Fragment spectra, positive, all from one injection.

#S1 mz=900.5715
strong (>30%): 89.060 [C4H9O2+] 133.086
medium (5-30%): 87.045 [C4H7O2+] 90.063 131.070 [C6H11O3+] 177.112 [C8H17O4+] 900.573 [C40H86NO20+ precursor]
weak (<5%): 81.034 103.039 107.071 113.060 117.091 134.089 175.096 178.115 221.138 283.174 447.346 855.512
ID: Tentative composition C40H86NO20+. Confidence 0.51. Eluted at 2.8 min.

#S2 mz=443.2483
strong (>30%): 89.060 [C4H9O2+] 133.086 135.080 [C9H11O+]
medium (5-30%): 87.045 [C4H7O2+] 95.050 [C6H7O+] 103.039 [C4H7O3+] 109.065 [C7H9O+] 117.055 [C5H9O3+] 123.044 [C7H7O2+] 163.039 [C9H7O3+] 173.096 [C12H13O+] 177.112 [C8H17O4+] 181.049 [C9H9O4+] 187.112 [C13H15O+] 203.106 [C13H15O2+] 215.106 [C14H15O2+] 233.117 [C14H17O3+] 245.117 263.128 265.143
weak (<5%): 86.097 90.063 97.065 [C6H9O+] 99.044 [C5H7O2+] 123.080 [C8H11O+] 131.070 [C6H11O3+] 134.089 165.055 [C9H9O3+]
ID: Ion C19H39O11+, likely [M+H]+ of C19H38O11; structure open. Confidence 0.77. Eluted at 2.5 min.
Possible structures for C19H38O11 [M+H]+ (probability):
  0.18 O=C(O)CCOCCOCCOCCOCCOCCOCCOCCOCCO
  0.06 COC(=O)COCCOCCOCCOCCOCCOCCOCCOCCO
  0.76 something else

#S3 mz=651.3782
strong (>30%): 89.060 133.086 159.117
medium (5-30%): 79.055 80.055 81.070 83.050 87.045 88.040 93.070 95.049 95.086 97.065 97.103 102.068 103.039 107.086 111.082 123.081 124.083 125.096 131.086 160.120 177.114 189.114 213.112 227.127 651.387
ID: Small ions: 159.117 C12H15+, 131.086 C10H11+, 125.096 C8H13O+, 123.081 C8H11O+, 107.086 C8H11+, 103.039 C4H7O3+, 97.065 C6H9O+, 95.086 C7H11+, 95.049 C6H7O+, 93.070 C7H9+, 89.060 C4H9O2+, 88.040 C3H6NO2+, 87.045 C4H7O2+, 81.070 C6H9+, 79.055 C6H7+. Often a marker: 89.060 (polyethylene glycol unit); isomers are possible. No confident formula. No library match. Eluted at 4.2 min.

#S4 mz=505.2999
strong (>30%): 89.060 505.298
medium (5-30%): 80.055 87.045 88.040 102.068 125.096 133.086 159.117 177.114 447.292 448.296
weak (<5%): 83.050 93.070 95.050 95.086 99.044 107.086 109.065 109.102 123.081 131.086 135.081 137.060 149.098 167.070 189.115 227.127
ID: Small ions: 159.117 C12H15+, 135.081 C9H11O+, 131.086 C10H11+, 125.096 C8H13O+, 123.081 C8H11O+, 109.102 C8H13+, 109.065 C7H9O+, 107.086 C8H11+, 99.044 C5H7O2+, 95.086 C7H11+, 95.050 C6H7O+, 93.070 C7H9+, 89.060 C4H9O2+, 88.040 C3H6NO2+, 87.045 C4H7O2+, 83.050 C5H7O+. Often a marker: 89.060 (polyethylene glycol unit); isomers are possible. No confident formula. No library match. Eluted at 3.8 min.

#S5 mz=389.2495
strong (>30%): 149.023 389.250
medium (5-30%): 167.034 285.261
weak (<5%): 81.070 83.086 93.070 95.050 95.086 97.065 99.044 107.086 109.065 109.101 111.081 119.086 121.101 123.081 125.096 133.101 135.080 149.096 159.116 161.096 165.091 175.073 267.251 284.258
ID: Small ions: 149.096 C10H13O+, 135.080 C9H11O+, 125.096 C8H13O+, 123.081 C8H11O+, 111.081 C7H11O+, 109.101 C8H13+, 109.065 C7H9O+, 107.086 C8H11+, 99.044 C5H7O2+, 95.086 C7H11+, 95.050 C6H7O+, 93.070 C7H9+, 81.070 C6H9+. No confident formula. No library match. Eluted at 4.0 min.

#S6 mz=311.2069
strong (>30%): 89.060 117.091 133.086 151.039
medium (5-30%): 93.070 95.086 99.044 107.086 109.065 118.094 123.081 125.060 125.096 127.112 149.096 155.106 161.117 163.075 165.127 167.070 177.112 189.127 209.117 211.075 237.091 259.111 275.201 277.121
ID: Small ions: 161.117 C8H17O3+, 117.091 C6H13O2+, 109.065 C7H9O+, 107.086 C8H11+, 99.044 C5H7O2+, 95.086 C7H11+, 93.070 C7H9+, 89.060 C4H9O2+. Often a marker: 89.060 (polyethylene glycol unit); isomers are possible. No confident formula. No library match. Eluted at 2.3 min.

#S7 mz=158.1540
strong (>30%): 102.092 [C5H12NO+ (loss of C4H8)] 158.154 [C9H20NO+ precursor]
medium (5-30%): 117.070 131.085
weak (<5%): 81.070 88.076 91.055 95.086 97.065 103.095 105.070 113.964 115.054 116.107 118.074 119.086 125.003 128.951 129.070 132.089 135.945 141.091 144.093 146.961
ID: Tentative composition C9H20NO+. Confidence 0.60. Eluted at 4.1 min.

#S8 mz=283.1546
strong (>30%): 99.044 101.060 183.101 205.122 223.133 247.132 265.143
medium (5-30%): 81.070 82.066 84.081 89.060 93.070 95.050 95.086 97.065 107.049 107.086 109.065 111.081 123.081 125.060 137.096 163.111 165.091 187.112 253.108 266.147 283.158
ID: Neutral losses: C6H10O4 to 137.096. Small ions: 163.111 C11H15O+, 137.096 C9H13O+, 125.060 C7H9O2+, 123.081 C8H11O+, 111.081 C7H11O+, 109.065 C7H9O+, 107.086 C8H11+, 107.049 C7H7O+, 101.060 C5H9O2+, 99.044 C5H7O2+, 97.065 C6H9O+, 95.086 C7H11+, 95.050 C6H7O+, 93.070 C7H9+, 89.060 C4H9O2+, 84.081 C5H10N+, 82.066 C5H8N+, 81.070 C6H9+. Often a marker: 89.060 (polyethylene glycol unit), 84.081 (lysine or pipecolate immonium); isomers are possible. No confident formula. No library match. Eluted at 3.1 min.

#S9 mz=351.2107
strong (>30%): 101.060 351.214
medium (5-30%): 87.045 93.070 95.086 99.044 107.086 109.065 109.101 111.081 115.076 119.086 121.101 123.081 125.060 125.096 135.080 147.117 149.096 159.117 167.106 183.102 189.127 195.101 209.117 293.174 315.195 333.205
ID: Small ions: 159.117 C12H15+, 149.096 C10H13O+, 147.117 C11H15+, 135.080 C9H11O+, 125.096 C8H13O+, 125.060 C7H9O2+, 123.081 C8H11O+, 121.101 C9H13+, 119.086 C9H11+, 115.076 C6H11O2+, 111.081 C7H11O+, 109.101 C8H13+, 109.065 C7H9O+, 107.086 C8H11+, 101.060 C5H9O2+, 99.044 C5H7O2+, 95.086 C7H11+, 93.070 C7H9+, 87.045 C4H7O2+. No confident formula. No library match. Eluted at 3.7 min.

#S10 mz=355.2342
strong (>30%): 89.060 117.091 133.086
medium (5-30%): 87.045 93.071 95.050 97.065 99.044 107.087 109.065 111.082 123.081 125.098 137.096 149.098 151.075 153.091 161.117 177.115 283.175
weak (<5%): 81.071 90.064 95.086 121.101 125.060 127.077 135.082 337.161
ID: Small ions: 161.117 C8H17O3+, 137.096 C9H13O+, 123.081 C8H11O+, 117.091 C6H13O2+, 109.065 C7H9O+, 99.044 C5H7O2+, 97.065 C6H9O+, 95.050 C6H7O+, 89.060 C4H9O2+, 87.045 C4H7O2+. Often a marker: 89.060 (polyethylene glycol unit); isomers are possible. No confident formula. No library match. Eluted at 2.5 min.

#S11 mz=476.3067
strong (>30%): 89.060 [C4H9O2+ (*CCOCCO)] 107.049 [C7H7O+] 133.086
medium (5-30%): 85.029 [C4H5O2+] 87.045 [C4H7O2+] 90.063 97.029 [C5H5O2+] 103.039 [C4H7O3+] 115.039 [C5H7O3+] 127.039 [C6H7O3+] 133.049 [C5H9O4+] 134.089 145.049 [C6H9O4+] 149.060 [C9H9O2+] 149.096 [C10H13O+] 150.076 [C5H12NO4+] 173.060 [C11H9O2+] 173.096 [C12H13O+] 177.112 [C8H17O4+ (*CCOCCOCCOCCO)] 191.107 [C12H15O2+] 215.106 [C14H15O2+] 415.253 [C18H39O10+ (*OCCOCCOCCOCCOCCOCCOCCOCCOCCO)] 459.280 [C20H43O11+ (loss of NH3)]
weak (<5%): 203.070 [C12H11O3+] 216.123 [C10H18NO4+] 245.117 [C15H17O3+] 416.256 447.348
ID: [M+NH4]+ of C20H42O11, probably decaethylene glycol, OCCOCCOCCOCCOCCOCCOCCOCCOCCOCCO. Likely class: Organooxygen compounds. Confidence 0.83. Eluted at 2.2 min.
Possible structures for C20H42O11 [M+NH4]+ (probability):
  0.83 decaethylene glycol, OCCOCCOCCOCCOCCOCCOCCOCCOCCOCCO
  0.17 something else

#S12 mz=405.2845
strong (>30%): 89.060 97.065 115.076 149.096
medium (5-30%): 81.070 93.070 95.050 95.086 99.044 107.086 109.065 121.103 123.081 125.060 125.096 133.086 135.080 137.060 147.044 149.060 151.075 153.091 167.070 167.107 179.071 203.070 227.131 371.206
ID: Ranked ion formulas (unconfirmed): C21H41O7+, score 0.80. The first would be C21H40O7 as [M+H]+. Assuming C21H41O7+: peaks explained: 179.071 C10H11O3+, 167.107 C10H15O2+, 167.070 C9H11O3+, 153.091 C9H13O2+, 151.075 C9H11O2+, 149.096 C10H13O+, 149.060 C9H9O2+, 147.044 C9H7O2+, 137.060 C8H9O2+, 135.080 C9H11O+, 125.096 C8H13O+, 125.060 C7H9O2+, 123.081 C8H11O+, 115.076 C6H11O2+, 109.065 C7H9O+, 107.086 C8H11+, 99.044 C5H7O2+, 97.065 C6H9O+, 95.086 C7H11+, 95.050 C6H7O+, 93.070 C7H9+, 89.060 C4H9O2+, 81.070 C6H9+. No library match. Eluted at 3.7 min.

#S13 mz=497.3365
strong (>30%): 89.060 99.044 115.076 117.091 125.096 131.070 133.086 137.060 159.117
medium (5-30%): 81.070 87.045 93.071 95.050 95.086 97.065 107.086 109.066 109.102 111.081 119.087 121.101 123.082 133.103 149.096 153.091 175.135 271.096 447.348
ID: Small ions: 159.117 C12H15+, 149.096 C10H13O+, 131.070 C6H11O3+, 125.096 C8H13O+, 121.101 C9H13+, 117.091 C6H13O2+, 115.076 C6H11O2+, 111.081 C7H11O+, 109.102 C8H13+, 107.086 C8H11+, 99.044 C5H7O2+, 97.065 C6H9O+, 95.086 C7H11+, 95.050 C6H7O+, 89.060 C4H9O2+, 87.045 C4H7O2+, 81.070 C6H9+. Often a marker: 89.060 (polyethylene glycol unit); isomers are possible. No confident formula. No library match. Eluted at 4.0 min.

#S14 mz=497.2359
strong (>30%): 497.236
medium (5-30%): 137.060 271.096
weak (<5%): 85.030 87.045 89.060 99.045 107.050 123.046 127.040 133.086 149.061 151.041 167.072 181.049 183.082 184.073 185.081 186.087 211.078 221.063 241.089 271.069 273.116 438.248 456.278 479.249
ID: Small ions: 89.060 C4H9O2+, 87.045 C4H7O2+. No confident formula. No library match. Eluted at 2.2 min.

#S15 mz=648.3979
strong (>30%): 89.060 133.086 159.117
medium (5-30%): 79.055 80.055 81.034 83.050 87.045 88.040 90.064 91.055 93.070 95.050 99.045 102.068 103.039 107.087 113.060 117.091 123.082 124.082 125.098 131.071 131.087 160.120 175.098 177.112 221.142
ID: Small ions: 159.117 C12H15+, 131.071 C6H11O3+, 117.091 C6H13O2+, 113.060 C6H9O2+, 103.039 C4H7O3+, 99.045 C5H7O2+, 95.050 C6H7O+, 93.070 C7H9+, 91.055 C7H7+, 89.060 C4H9O2+, 88.040 C3H6NO2+, 87.045 C4H7O2+, 83.050 C5H7O+, 81.034 C5H5O+, 79.055 C6H7+. Often a marker: 89.060 (polyethylene glycol unit); isomers are possible. No confident formula. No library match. Eluted at 4.0 min.

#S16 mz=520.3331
strong (>30%): 89.060 [C4H9O2+ (*CCOCCO)] 133.086 211.096 [C11H15O4+]
medium (5-30%): 87.045 [C4H7O2+] 177.112 [C8H17O4+ (*CCOCCOCCOCCO)] 459.279 [C20H43O11+ (*OCCOCCOCCOCCOCCOCCOCCOCCOCCOCCO)]
weak (<5%): 85.029 [C4H5O2+] 90.063 97.029 103.039 115.039 127.039 131.071 133.049 134.089 137.060 145.049 151.039 175.097 178.115 181.049 221.138 283.174 371.226 415.252 447.347 460.283 503.308
ID: [M+NH4]+ of C22H46O12, probably undecaethylene glycol, OCCOCCOCCOCCOCCOCCOCCOCCOCCOCCOCCO. Likely class: Organooxygen compounds. Confidence 0.75. Eluted at 2.2 min.
Possible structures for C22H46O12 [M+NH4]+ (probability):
  0.75 undecaethylene glycol, OCCOCCOCCOCCOCCOCCOCCOCCOCCOCCOCCO
  0.25 something else

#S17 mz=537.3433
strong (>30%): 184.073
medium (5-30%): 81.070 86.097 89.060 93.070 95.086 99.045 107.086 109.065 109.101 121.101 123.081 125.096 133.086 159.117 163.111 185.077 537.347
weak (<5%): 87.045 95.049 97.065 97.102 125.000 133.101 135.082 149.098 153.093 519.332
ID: Ranked ion formulas (unconfirmed): C30H49O8+, score 0.58. The first would be C30H48O8 as [M+H]+. Assuming C30H49O8+: fragments: 519.332 C30H47O7+, 163.111 C11H15O+, 159.117 C12H15+, 125.096 C8H13O+, 123.081 C8H11O+, 121.101 C9H13+, 109.101 C8H13+, 109.065 C7H9O+, 107.086 C8H11+, 99.045 C5H7O2+, 97.102 C7H13+, 97.065 C6H9O+, 95.086 C7H11+, 95.049 C6H7O+, 93.070 C7H9+, 87.045 C4H7O2+, 81.070 C6H9+. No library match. Eluted at 4.3 min.

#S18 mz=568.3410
strong (>30%): 89.060 133.086 159.117 [C12H15+]
medium (5-30%): 80.056 81.071 [C6H9+] 87.045 [C4H7O2+] 88.040 [C3H6NO2+] 90.064 93.071 95.050 [C6H7O+] 95.086 [C7H11+] 99.046 102.068 107.086 [C8H11+] 109.065 [C7H9O+] 124.081 125.096 [C8H13O+] 131.071 [C6H11O3+] 131.087 137.060 [C8H9O2+] 149.096 [C10H13O+] 160.120 177.112 184.076 [C12H10NO+] 221.141 447.347 [C28H47O4+] 521.302 [C29H46O6P+ (loss of CH5NO)] 522.302
ID: Tentative composition C30H51NO7P+. The call may need more than this one scan. Confidence 0.51. Eluted at 3.9 min.

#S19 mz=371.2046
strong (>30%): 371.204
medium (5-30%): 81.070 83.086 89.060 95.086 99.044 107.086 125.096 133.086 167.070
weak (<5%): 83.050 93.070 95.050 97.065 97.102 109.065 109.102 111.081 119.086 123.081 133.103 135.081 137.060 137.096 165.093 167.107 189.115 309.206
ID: Small ions: 137.096 C9H13O+, 135.081 C9H11O+, 125.096 C8H13O+, 123.081 C8H11O+, 119.086 C9H11+, 111.081 C7H11O+, 109.102 C8H13+, 109.065 C7H9O+, 107.086 C8H11+, 99.044 C5H7O2+, 97.102 C7H13+, 97.065 C6H9O+, 95.086 C7H11+, 95.050 C6H7O+, 93.070 C7H9+, 89.060 C4H9O2+, 83.086 C6H11+, 83.050 C5H7O+, 81.070 C6H9+. Often a marker: 89.060 (polyethylene glycol unit); isomers are possible. No confident formula. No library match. Eluted at 3.8 min.

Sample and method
Source given for the study: drinking fountain
Mass spectrometer: Q Exactive
Preparation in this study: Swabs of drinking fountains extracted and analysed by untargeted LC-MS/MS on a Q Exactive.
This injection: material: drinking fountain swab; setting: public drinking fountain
Title: Wide MS Course Human Habitat Group 5
